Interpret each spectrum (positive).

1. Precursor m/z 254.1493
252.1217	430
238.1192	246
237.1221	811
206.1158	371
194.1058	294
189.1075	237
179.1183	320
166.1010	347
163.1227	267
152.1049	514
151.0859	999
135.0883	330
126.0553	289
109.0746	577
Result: Ion formula probably C12H20N3O3+. RT 68 s.

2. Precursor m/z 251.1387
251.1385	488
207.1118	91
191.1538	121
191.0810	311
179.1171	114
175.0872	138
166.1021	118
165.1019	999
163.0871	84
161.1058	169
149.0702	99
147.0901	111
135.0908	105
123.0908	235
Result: Ion C13H19N2O3+, likely [M+H]+ of C13H18N2O3; structure open. Confidence 0.82. RT 69 s.
Peaks:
  251.1385 precursor
  207.1118 C11H15N2O2+
  191.0810 C10H11N2O2+
  179.1171 C10H15N2O+
  175.0872 C10H11N2O+
  165.1019 C9H13N2O+
  163.0871 C9H11N2O+
  149.0702 C8H9N2O+
  135.0908 C8H11N2+
  123.0908 C7H11N2+

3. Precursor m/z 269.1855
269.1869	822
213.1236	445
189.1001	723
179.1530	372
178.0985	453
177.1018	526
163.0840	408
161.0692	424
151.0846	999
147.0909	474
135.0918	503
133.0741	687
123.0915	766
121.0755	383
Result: Precursor loses C4H8 to 213.1236. Small ions: 135.0918 C8H11N2+, 123.0915 C7H11N2+, 121.0755 C7H9N2+. Formula: undetermined. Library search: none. RT 70 s.

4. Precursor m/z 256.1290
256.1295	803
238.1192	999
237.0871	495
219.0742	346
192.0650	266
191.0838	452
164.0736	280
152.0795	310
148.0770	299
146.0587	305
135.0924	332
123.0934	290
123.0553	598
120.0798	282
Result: The ion is C11H18N3O4+. A better scan would help confirm this. RT 71 s.

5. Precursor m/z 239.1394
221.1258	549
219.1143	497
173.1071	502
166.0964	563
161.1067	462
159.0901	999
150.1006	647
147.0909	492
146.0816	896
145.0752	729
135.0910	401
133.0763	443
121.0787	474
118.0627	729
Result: Ion C12H19N2O3+, likely [M+H]+ of C12H18N2O3; structure open. RT 71 s.

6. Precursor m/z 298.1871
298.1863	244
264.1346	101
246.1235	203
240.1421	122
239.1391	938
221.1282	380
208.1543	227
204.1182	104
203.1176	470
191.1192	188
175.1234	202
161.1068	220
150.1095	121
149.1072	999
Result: Ion formula probably C13H24N5O3+. Confidence 0.51. RT 74 s.
Peaks:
  298.1863 precursor
  239.1391 C12H19N2O3+
  221.1282 C12H17N2O2+
  208.1543 C10H18N5+
  203.1176 C12H15N2O+
  175.1234 C11H15N2+
  161.1068 C10H13N2+
  149.1072 C9H13N2+

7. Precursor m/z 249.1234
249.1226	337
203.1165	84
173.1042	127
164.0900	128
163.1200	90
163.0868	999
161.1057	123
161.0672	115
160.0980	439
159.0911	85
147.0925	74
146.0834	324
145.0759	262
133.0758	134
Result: Ion formula probably C13H17N2O3+. Confidence 0.85. RT 76 s.
Peaks:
  249.1226 precursor
  203.1165 C12H15N2O+
  163.0868 C9H11N2O+
  159.0911 C10H11N2+
  146.0834 C9H10N2+•
  145.0759 C9H9N2+
  133.0758 C8H9N2+

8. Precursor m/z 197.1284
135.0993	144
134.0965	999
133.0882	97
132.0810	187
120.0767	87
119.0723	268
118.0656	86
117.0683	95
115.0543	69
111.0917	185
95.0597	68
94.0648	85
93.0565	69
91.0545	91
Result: Ion C10H17N2O2+, likely [M+H]+ of C10H16N2O2; structure open. Confidence 0.84. RT 77 s.
Peaks:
  134.0965 C9H12N+
  132.0810 C9H10N+
  119.0723 C8H9N+•
  118.0656 C8H8N+
  115.0543 C9H7+
  111.0917 C6H11N2+
  95.0597 C5H7N2+
  94.0648 C6H8N+
  91.0545 C7H7+

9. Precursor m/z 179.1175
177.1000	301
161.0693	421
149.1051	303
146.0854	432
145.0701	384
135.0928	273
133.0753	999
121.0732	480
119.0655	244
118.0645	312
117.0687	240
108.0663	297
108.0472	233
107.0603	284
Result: Ion formula probably C10H15N2O+. Much of the strong signal is not assigned to this ion. RT 78 s.

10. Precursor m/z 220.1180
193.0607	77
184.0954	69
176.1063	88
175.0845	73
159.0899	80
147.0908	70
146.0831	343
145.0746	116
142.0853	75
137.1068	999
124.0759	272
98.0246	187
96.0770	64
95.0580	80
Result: Ion formula probably C9H18NO5+. Much of the strong signal is not assigned to this ion. RT 78 s.

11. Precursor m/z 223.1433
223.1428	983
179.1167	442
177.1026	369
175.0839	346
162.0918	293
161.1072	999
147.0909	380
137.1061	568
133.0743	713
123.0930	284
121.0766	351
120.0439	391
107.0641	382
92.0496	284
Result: Ion formula probably C12H19N2O2+. RT 82 s.

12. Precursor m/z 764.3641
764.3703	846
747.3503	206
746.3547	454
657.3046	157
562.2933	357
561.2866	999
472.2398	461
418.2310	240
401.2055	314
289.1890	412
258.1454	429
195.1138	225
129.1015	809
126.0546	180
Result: Precursor loses H2O to 746.3547, C8H13NO5 to 561.2866. Formula: undetermined. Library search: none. RT 84 s.

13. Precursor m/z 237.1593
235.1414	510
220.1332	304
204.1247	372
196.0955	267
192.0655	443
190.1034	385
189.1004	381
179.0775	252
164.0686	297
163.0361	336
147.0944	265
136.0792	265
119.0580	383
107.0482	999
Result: Ion formula probably C13H21N2O2+. Much of the strong signal is not assigned to this ion. RT 86 s.

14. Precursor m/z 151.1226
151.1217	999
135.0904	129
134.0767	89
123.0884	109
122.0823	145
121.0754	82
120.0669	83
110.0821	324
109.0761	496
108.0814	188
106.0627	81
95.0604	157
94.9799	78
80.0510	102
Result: The ion is C9H15N2+. RT 91 s.

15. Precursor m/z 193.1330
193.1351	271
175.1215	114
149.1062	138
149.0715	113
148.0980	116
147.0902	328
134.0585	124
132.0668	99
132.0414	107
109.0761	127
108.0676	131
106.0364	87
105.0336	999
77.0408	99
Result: Ion C11H17N2O+, likely [M+H]+ of C11H16N2O; structure open. Confidence 0.87. RT 94 s.
Candidates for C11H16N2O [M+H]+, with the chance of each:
  Aminobutyl benzamide, NCCCCNC(=O)c1ccccc1 0.07
  CC(C)N(C)NC(=O)c1ccccc1 (in silico) 0.04
  other 0.89
Peaks:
  193.1351 precursor
  149.1062 C9H13N2+
  149.0715 C8H9N2O+
  109.0761 C6H9N2+
  108.0676 C6H8N2+•
  105.0336 C7H5O+

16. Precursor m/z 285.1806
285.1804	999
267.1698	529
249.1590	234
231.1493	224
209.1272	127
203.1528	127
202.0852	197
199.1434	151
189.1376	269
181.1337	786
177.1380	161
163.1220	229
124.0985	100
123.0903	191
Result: Ion formula probably C14H25N2O4+. A better scan would help confirm this. Confidence 0.89. RT 96 s.
Peaks:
  285.1804 precursor
  267.1698 C14H23N2O3+
  249.1590 C14H21N2O2+
  231.1493 C14H19N2O+
  209.1272 C11H17N2O2+
  203.1528 C13H19N2+
  199.1434 C10H19N2O2+
  189.1376 C12H17N2+
  181.1337 C10H17N2O+
  177.1380 C11H17N2+
  163.1220 C10H15N2+

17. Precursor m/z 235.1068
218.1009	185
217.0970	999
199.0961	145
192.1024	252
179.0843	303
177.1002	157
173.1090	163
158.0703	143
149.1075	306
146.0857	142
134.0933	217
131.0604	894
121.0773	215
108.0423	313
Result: Ion C12H15N2O3+, likely [M+H]+ of C12H14N2O3; structure open. RT 99 s.

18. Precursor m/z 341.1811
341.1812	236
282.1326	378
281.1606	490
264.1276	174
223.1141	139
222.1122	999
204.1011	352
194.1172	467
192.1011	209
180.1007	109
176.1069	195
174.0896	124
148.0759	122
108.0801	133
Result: Precursor loses C2H4O2 to 281.1606. Formula candidates: C15H25N4O5+ 0.79. If right, neutral C15H24N4O5, [M+H]+. Under C15H25N4O5+: main product ions: 282.1326 C14H20NO5+, 281.1606 C13H21N4O3+, 222.1122 C12H16NO3+, 204.1011 C12H14NO2+, 194.1172 C11H16NO2+, 192.1011 C11H14NO2+, 180.1007 C10H14NO2+, 176.1069 C11H14NO+, 148.0759 C9H10NO+, 108.0801 C7H10N+. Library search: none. RT 101 s.

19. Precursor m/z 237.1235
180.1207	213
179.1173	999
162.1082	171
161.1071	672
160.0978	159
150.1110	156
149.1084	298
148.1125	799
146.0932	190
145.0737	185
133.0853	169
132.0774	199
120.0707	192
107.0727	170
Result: Ion formula probably C12H17N2O3+. Confidence 0.58. RT 103 s.
Peaks:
  179.1173 C10H15N2O+
  161.1071 C10H13N2+
  148.1125 C10H14N+
  107.0727 C7H9N+•

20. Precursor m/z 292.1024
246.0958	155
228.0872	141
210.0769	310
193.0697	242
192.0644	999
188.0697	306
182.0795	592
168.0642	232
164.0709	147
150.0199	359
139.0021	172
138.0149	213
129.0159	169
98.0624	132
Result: Precursor loses CH2O2 to 246.0958, CH2O2 + H2O to 228.0872. Formula: undetermined. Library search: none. RT 113 s.

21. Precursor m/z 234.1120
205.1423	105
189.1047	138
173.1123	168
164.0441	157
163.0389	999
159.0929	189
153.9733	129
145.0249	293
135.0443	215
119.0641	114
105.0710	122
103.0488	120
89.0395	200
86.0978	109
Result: The ion is C13H16NO3+. RT 114 s.

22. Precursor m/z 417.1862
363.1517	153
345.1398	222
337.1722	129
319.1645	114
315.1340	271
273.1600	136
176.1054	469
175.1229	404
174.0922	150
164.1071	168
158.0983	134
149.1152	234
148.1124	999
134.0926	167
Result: Small ions: 164.1071 C10H14NO+, 148.1124 C10H14N+. Formula: undetermined. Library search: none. RT 116 s.

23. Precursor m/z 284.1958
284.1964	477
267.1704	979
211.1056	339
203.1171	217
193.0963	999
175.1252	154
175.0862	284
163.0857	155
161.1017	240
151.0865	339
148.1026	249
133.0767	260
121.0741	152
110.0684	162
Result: Ion formula probably C14H26N3O3+. A better scan would help confirm this. RT 116 s.

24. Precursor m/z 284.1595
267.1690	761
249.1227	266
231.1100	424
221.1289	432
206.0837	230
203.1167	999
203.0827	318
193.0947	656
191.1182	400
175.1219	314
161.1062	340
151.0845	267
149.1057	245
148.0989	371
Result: Precursor loses H2O + NH3 to 249.1227. Small ions: 161.1062 C10H13N2+. Formula: undetermined. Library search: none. RT 119 s.

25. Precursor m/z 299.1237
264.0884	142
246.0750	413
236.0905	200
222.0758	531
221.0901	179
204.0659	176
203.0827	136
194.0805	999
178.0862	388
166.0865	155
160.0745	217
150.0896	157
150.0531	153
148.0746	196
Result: Ion formula probably C13H19N2O6+. Confidence 0.81. RT 121 s.
Peaks:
  246.0750 C13H12NO4+
  236.0905 C12H14NO4+
  222.0758 C11H12NO4+
  204.0659 C11H10NO3+
  194.0805 C10H12NO3+
  178.0862 C10H12NO2+
  166.0865 C9H12NO2+
  160.0745 C10H10NO+
  148.0746 C9H10NO+

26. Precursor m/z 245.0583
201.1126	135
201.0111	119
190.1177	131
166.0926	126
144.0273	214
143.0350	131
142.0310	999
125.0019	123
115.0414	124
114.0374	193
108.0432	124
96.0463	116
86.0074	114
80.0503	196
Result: Ion formula probably C9H13N2O4S+. Confidence 0.56. RT 122 s.
Peaks:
  142.0310 C6H8NOS+
  115.0414 C8H5N+•
  114.0374 C5H8NS+
  108.0432 C6H6NO+

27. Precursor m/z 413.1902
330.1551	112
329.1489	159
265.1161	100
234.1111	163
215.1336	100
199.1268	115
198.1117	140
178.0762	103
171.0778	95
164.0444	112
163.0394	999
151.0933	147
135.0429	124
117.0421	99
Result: Ion C19H29N2O8+, likely [M+H]+ of C19H28N2O8; structure open. A better scan would help confirm this. Confidence 0.80. RT 128 s.
Candidates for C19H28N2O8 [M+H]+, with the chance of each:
  O=C(C=Cc1ccc(O)c(O)c1)NCCCCNCC(=O)C(O)C(O)C(O)CO (in silico) 0.13
  other 0.87
Peaks:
  330.1551 C15H24NO7+
  329.1489 C18H21N2O4+
  234.1111 C13H16NO3+
  198.1117 C10H16NO3+
  163.0394 C9H7O3+
  135.0429 C8H7O2+

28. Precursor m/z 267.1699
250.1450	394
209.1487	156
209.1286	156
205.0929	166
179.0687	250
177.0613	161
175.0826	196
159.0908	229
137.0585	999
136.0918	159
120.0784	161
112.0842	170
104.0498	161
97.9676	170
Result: Ion C14H23N2O3+, likely [M+H]+ of C14H22N2O3; structure open. RT 133 s.

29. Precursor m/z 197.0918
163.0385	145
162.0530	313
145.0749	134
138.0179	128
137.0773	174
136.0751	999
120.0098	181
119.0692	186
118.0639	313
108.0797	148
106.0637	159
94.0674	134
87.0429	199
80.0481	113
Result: Ion C9H13N2O3+, likely [M+H]+ of C9H12N2O3; structure open. Confidence 0.83. RT 142 s.
Peaks:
  138.0179 C6H4NO3+
  136.0751 C8H10NO+
  119.0692 C5H11O3+
  118.0639 C8H8N+
  108.0797 C7H10N+
  87.0429 C4H7O2+

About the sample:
Organism: Solanum tuberosum
Mass spectrometer: maXis Impact
Run details: material: potato tuber; treatment: Fries; method: C18 reversed-phase, positive polarity, maXis Impact; flesh color: Purple; strain: Purple Majesty
Project: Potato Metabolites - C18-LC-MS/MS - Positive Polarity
